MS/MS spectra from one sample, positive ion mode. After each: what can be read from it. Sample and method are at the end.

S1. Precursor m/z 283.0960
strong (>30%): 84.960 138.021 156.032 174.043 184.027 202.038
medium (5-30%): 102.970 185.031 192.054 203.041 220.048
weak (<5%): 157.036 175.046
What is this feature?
Reads as calcium adduct ion (CaC11H19N2O4+). Estimated probability 0.78. Retention 0.6 min.

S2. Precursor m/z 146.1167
strong (>30%): 87.044 [C4H7O2+ loss of C3H9N] 146.116 [C7H16NO2+ precursor]
medium (5-30%): 88.048 144.101
weak (<5%): 84.081 [C5H10N+ loss of C2H6O2]
What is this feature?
[M]+ of C7H16NO2; best candidate, uncertain: Acetylcholine, CC(=O)OCC[N+](C)(C)C. Estimated probability 0.57. Retention 0.3 min.
Chance of each structure for C7H16NO2 [M]+: Acetylcholine, CC(=O)OCC[N+](C)(C)C, p=0.57; Deoxycarnitine, C[N+](C)(C)CCCC(=O)O, p=0.09; not listed, p=0.34

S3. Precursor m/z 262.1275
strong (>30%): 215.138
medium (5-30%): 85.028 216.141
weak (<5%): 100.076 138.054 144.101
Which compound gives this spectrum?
Ion formula C11H20NO6+; adduct and structure open. A better scan would help confirm this. Some main peaks are unassigned, so the spectrum may be mixed. Retention 0.3 min.

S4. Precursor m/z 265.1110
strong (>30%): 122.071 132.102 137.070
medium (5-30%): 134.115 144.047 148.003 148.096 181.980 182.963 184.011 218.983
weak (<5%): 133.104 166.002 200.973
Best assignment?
Ion formula C12H17N4OS+; adduct and structure open. Some main peaks are unassigned, so the spectrum may be mixed. Retention 0.2 min.

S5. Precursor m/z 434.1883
strong (>30%): 169.097 [C8H13N2O2+] 201.067 [C8H13N2O2S+] 434.188 [C17H32N5O4S2+ precursor]
medium (5-30%): 127.086 [C6H11N2O+] 151.085 [C8H11N2O+] 198.158 [C10H20N3O+] 240.169 [C12H22N3O2+] 257.199 272.142 [C12H22N3O2S+] 306.129 [C12H24N3O2S2+] 323.158 374.165 [C15H28N5O2S2+ loss of C2H4O2] 392.177 [C15H30N5O3S2+ loss of C2H2O] 416.179 [C17H30N5O3S2+ loss of H2O]
Identity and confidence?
C17H32N5O4S2+; most likely C17H31N5O4S2 as [M+H]+. No structure assigned. Estimated probability 0.84. Retention 0.5 min.

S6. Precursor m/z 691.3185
strong (>30%): 309.123 [C18H17N2O3+]
medium (5-30%): 120.081 [C8H10N+] 132.102 [C6H14NO2+] 147.092 [C9H11N2+] 175.085 [C10H11N2O+] 194.082 219.133 [C9H19N2O4+] 222.076 [C11H12NO4+] 264.099 283.145 [C22H19+] 292.098 [C6H18N3O10+] 310.128 396.159 [C14H26N3O10+] 527.250
Best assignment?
Best ion formula, uncertain: C33H47N4O12+. Estimated probability 0.71. Retention 3.2 min.

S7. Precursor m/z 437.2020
strong (>30%): 195.076 [C9H11N2O3+] 223.070 [C10H11N2O4+]
medium (5-30%): 116.069 [C5H10NO2+] 196.079 224.074 294.143 [C14H20N3O4+]
weak (<5%): 133.077 149.070 161.071 166.049 167.079 322.136
Identity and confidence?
Best ion formula, uncertain: C20H29N4O7+. Estimated probability 0.58. Retention 2.7 min.

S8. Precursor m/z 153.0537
strong (>30%): 107.049 [C7H7O+ loss of CH2O2]
medium (5-30%): 95.050 105.043 108.054
Annotation?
Tentatively 4-hydroxyphenylacetic acid, O=C(O)Cc1ccc(O)cc1 or a related isomer (C8H8O3, [M+H]+). Estimated probability 0.52. Retention 1.9 min.
Chance of each structure for C8H8O3 [M+H]+: 4-hydroxyphenylacetic acid, O=C(O)Cc1ccc(O)cc1, p=0.37; not listed, p=0.63

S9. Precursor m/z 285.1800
strong (>30%): 126.091 [C7H12NO+]
medium (5-30%): 79.054 [C6H7+] 86.096 [C5H12N+] 98.097 [C6H12N+] 99.098 108.081 [C7H10N+] 126.054 [C6H8NO2+] 127.092 159.033 186.107 257.188
weak (<5%): 137.096 [C9H13O+] 158.116 177.045
Best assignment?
C14H25N2O4+; most likely C14H24N2O4 as [M+H]+. No structure assigned. Class: Carboxylic acids and derivatives. Estimated probability 0.79. Retention 3.5 min.

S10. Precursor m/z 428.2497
strong (>30%): 129.102 [C6H13N2O+] 157.096 [C7H13N2O2+] 214.118 [C9H16N3O3+]
medium (5-30%): 72.081 [C4H10N+] 116.070 [C5H10NO2+] 130.104 158.099 183.148 [C10H19N2O+] 215.121 267.181 285.191 [C13H25N4O3+]
weak (<5%): 169.096 211.143 313.185
What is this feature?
Tentatively CC(C)C(NC(=O)CN)C(=O)NCC(=O)NC(C(=O)N1CCCC1C(=O)O)C(C)C or a related isomer (C19H33N5O6, [M+H]+). Estimated probability 0.61. Retention 2.8 min.
Chance of each structure for C19H33N5O6 [M+H]+: CC(C)C(NC(=O)CN)C(=O)NCC(=O)NC(C(=O)N1CCCC1C(=O)O)C(C)C, p=0.61; not listed, p=0.39

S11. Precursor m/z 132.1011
strong (>30%): 132.101 [C6H14NO2+ precursor]
medium (5-30%): 58.068 82.065 [C5H8N+ loss of CH6O2] 84.080 [C5H10N+ loss of CH4O2] 112.021
weak (<5%): 72.082
Annotation?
C6H14NO2+; most likely C6H13NO2 as [M+H]+. No structure assigned. Estimated probability 0.86. Retention 0.3 min.

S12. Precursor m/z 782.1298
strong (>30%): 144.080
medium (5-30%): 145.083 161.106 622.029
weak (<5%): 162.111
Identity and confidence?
Small ions: 161.106 C10H13N2+, 144.080 C10H10N+. Retention 1.5 min.

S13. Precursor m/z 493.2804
strong (>30%): 265.085 [C17H13O3+] 493.281 [C28H37N4O4+ precursor]
medium (5-30%): 119.047 120.055 [C6H6N3+] 129.139 [C7H17N2+] 155.117 [C8H15N2O+] 212.177 214.191 [C11H24N3O+] 229.202 [C11H25N4O+] 251.071 266.089 322.141 450.237 [C26H32N3O4+ loss of C2H5N] 464.256
Identity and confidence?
Tentatively O=C1C2c3cc(ccc3OC2c2ccc(O)cc2)C2CC(O)=NCCCN1CCCCNCCCN2 or a related isomer (C28H36N4O4, [M+H]+). Estimated probability 0.51. Retention 3.1 min.
Chance of each structure for C28H36N4O4 [M+H]+: O=C1C2c3cc(ccc3OC2c2ccc(O)cc2)C2CC(O)=NCCCN1CCCCNCCCN2, p=0.35; O=C1CC2NCCCNCCCCN(CCCN1)C(=O)C=Cc1ccc(O)c(c1)Oc1ccc2cc1, p=0.12; O=C1CC2NCCCNCCCCN(CCCN1)C(=O)C1c3c(cccc32)OC1c1ccc(O)cc1, p=0.11; O=C1CC2NCCCCNCCCN(CCCN1)C(=O)C1c3cc2ccc3OC1c1ccc(O)cc1, p=0.06; not listed, p=0.36

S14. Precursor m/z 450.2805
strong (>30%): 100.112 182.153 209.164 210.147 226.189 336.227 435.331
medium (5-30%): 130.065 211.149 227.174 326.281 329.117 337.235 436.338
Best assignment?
Small ions: 130.065 C9H8N+, 100.112 C6H14N+. Retention 3.5 min.

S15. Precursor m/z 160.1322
strong (>30%): 101.059 [C5H9O2+ loss of C3H9N] 158.117 160.132 [C8H18NO2+ precursor]
medium (5-30%): 83.050 [C5H7O+ loss of C3H11NO] 98.097 [C6H12N+ loss of C2H6O2] 100.075 [C5H10NO+ loss of C3H8O] 102.058 112.109
weak (<5%): 71.072 84.077
What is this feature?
Ion formula C8H18NO2+; adduct and structure open. Estimated probability 1.00. Retention 0.3 min.

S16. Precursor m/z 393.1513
strong (>30%): 216.087 [C10H10N5O+] 240.087 300.107 [C14H14N5O3+ loss of C2H7NO3]
medium (5-30%): 84.081 [C5H10N+] 203.076 [C6H11N4O4+] 204.088 [C9H10N5O+] 217.087 230.102 241.093 246.100 [C13H14N2O3+•] 247.099 301.110 347.232
weak (<5%): 190.121 [C12H16NO+]
What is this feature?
[M+H]+ of C16H20N6O6; best candidate, uncertain: COC(=O)NC(C(=O)OC)C(O)Cc1c(C)nc2n(C)c3nc[nH]c3c(=O)n12. Class: Carboxylic acids and derivatives. Estimated probability 0.64. Retention 2.9 min.
Chance of each structure for C16H20N6O6 [M+H]+: COC(=O)NC(C(=O)OC)C(O)Cc1c(C)nc2n(C)c3nc[nH]c3c(=O)n12, p=0.64; COC(=O)NC(CC(O)c1c(C)nc2n(C)c3nc[nH]c3c(=O)n12)C(=O)OC (in silico), p=0.03; not listed, p=0.33

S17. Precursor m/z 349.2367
strong (>30%): 105.070 [C8H9+] 149.130 161.096 [C11H13O+] 175.112 [C12H15O+] 253.193 [C19H25+ loss of C2H8O4] 271.204 [C19H27O+ loss of C2H6O3] 313.217 331.228
medium (5-30%): 147.115 [C11H15+] 157.103 159.116 [C12H15+] 173.096 [C12H13O+] 283.203 [C20H27O+ loss of CH6O3] 295.204 [C21H27O+ loss of 3 H2O]
What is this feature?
C21H33O4+; most likely C21H32O4 as [M+H]+. No structure assigned. Estimated probability 0.81. Retention 3.8 min.
Chance of each structure for C21H32O4 [M+H]+: CC(=O)C1(O)CCC2C3CCC4CC(O)CCC4(C)C3C(=O)CC21C, p=0.44; Alfadolone, CC12CC(=O)C3C(CCC4CC(O)CCC43C)C1CCC2C(=O)CO, p=0.30; CC(=O)C1(O)CCC2C3CC(=O)C4CC(O)CCC4(C)C3CCC21C, p=0.06; not listed, p=0.20

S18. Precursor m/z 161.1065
strong (>30%): 143.072 [C10H9N+•] 144.080 [C10H10N+ loss of NH3]
medium (5-30%): 91.055 [C7H7+ loss of C3H6N2] 115.053 [C9H7+ loss of CH6N2] 117.068 [C9H9+ loss of CH4N2] 127.053 145.083 155.059
weak (<5%): 118.066 128.057
Best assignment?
[M+H]+ of C10H12N2, probably Tryptamine, NCCc1c[nH]c2ccccc12. Estimated probability 0.83. Retention 1.5 min.
Chance of each structure for C10H12N2 [M+H]+: Tryptamine, NCCc1c[nH]c2ccccc12, p=0.83; not listed, p=0.17

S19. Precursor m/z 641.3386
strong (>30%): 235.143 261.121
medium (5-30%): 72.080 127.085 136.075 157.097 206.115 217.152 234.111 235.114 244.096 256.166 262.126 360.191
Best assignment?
Small ions: 136.075 C8H10NO+, 72.080 C4H10N+. Retention 2.9 min.

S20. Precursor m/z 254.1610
strong (>30%): 167.117 [C9H15N2O+ loss of C2H5N3O] 195.111 [C10H15N2O2+ loss of CH5N3]
medium (5-30%): 98.058 119.046 120.081 [C8H10N+] 125.068 194.131 254.159 [C11H20N5O2+ precursor]
weak (<5%): 136.072 153.065 [C7H9N2O2+]
Annotation?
Tentatively Verpacamide A, NC(N)=NCCCC1NC(=O)C2CCCN2C1=O or a related isomer (C11H19N5O2, [M+H]+). Estimated probability 0.57. Retention 0.5 min.
Chance of each structure for C11H19N5O2 [M+H]+: Verpacamide A, NC(N)=NCCCC1NC(=O)C2CCCN2C1=O, p=0.57; not listed, p=0.43

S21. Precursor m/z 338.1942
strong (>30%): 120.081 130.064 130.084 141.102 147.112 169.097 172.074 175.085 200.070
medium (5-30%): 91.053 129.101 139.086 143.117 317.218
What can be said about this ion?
Small ions: 147.112 C6H15N2O2+, 141.102 C7H13N2O+, 130.064 C9H8N+, 120.081 C8H10N+, 91.053 C7H7+. Retention 2.8 min.

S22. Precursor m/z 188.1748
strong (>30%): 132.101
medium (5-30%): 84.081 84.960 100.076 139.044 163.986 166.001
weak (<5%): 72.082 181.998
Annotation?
Ion formula C9H22N3O+; adduct and structure open. A better scan would help confirm this. Some main peaks are unassigned, so the spectrum may be mixed. Retention 0.2 min.

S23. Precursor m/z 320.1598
strong (>30%): 70.066 [C4H8N+] 120.080 [C8H10N+] 217.133 [C13H17N2O+]
medium (5-30%): 84.080 [C5H10N+] 121.082 129.104 173.126 223.105 [C11H15N2O3+ loss of C5H7NO]
weak (<5%): 218.137
What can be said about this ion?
Likely Pro-Phe-Gly, O=C(O)CNC(=O)C(Cc1ccccc1)NC(=O)C1CCCN1 or a close isomer (C16H21N3O4, [M+H]+). Class: Polypeptides. Estimated probability 0.73. Retention 2.6 min.
Chance of each structure for C16H21N3O4 [M+H]+: Pro-Phe-Gly, O=C(O)CNC(=O)C(Cc1ccccc1)NC(=O)C1CCCN1, p=0.73; not listed, p=0.27

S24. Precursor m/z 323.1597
strong (>30%): 164.070 [C9H10NO2+]
medium (5-30%): 124.075 [C7H10NO+] 136.074 [C8H10NO+] 165.073 182.079 [C9H12NO3+]
Best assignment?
Best ion formula, uncertain: C16H23N2O5+. Estimated probability 0.51. Retention 3.3 min.

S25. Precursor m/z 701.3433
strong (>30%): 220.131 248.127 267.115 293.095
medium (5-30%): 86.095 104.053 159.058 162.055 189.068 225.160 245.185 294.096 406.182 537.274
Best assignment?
Small ions: 86.095 C5H12N+. Tentative formulas, best first: C41H53N2O4S2+ (97% of fragment height). Retention 3.5 min.

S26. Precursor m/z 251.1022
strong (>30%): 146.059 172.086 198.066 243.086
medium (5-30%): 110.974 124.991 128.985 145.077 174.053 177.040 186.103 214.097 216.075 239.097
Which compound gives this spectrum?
Ion formula C12H15N2O4+; adduct and structure open. A better scan would help confirm this. Some main peaks are unassigned, so the spectrum may be mixed. Retention 2.9 min.

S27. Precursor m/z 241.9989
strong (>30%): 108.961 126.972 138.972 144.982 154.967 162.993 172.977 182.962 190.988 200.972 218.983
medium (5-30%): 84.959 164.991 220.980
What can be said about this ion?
Reads as inorganic or metal-containing ion. Estimated probability 0.80. Retention 0.2 min.

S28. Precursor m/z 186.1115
strong (>30%): 95.049 [C6H7O+ loss of C3H9NO2] 126.091 [C7H12NO+ loss of C2H4O2] 168.102 [C9H14NO2+ loss of H2O] 186.111 [C9H16NO3+ precursor]
medium (5-30%): 67.056 84.081 [C5H10N+] 84.960 113.059 [C6H9O2+ loss of C3H7NO] 114.092 116.071 [C5H10NO2+ loss of C4H6O] 122.097 127.095 128.101 150.095
What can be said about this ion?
C9H16NO3+; most likely C9H15NO3 as [M+H]+. No structure assigned. Estimated probability 0.89. Retention 0.3 min.

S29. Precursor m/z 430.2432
strong (>30%): 123.116 [C9H15+] 159.064 [C7H11O4+ (piece *CCOC(=O)CCC(=O)OC)] 216.122 [C10H18NO4+]
medium (5-30%): 99.047 114.090 [C6H12NO+] 115.039 [C5H7O3+ (piece *C(=O)CCC(=O)OC)] 129.100 217.126 242.135
weak (<5%): 98.093 430.241 [C21H36NO8+ precursor]
What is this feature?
[M+H]+ of C21H35NO8, probably COC(=O)CCC(=O)OCCN1C(C)(C)CC(OC(=O)CCC(=O)OC)CC1(C)C. Estimated probability 0.77. Retention 3.5 min.
Chance of each structure for C21H35NO8 [M+H]+: COC(=O)CCC(=O)OCCN1C(C)(C)CC(OC(=O)CCC(=O)OC)CC1(C)C, p=0.77; not listed, p=0.23

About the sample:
Organism: Acinonyx jubatus
MS platform: maXis
Preparation in this study: Dried stool extracted with 50% methanol, homogenized, centrifuged; UHPLC Kinetex C18 with water/acetonitrile 0.1% formic acid gradient; maXis Q-TOF, positive ESI, data-dependent MS/MS.
Material: feces
Health: healthy
Study: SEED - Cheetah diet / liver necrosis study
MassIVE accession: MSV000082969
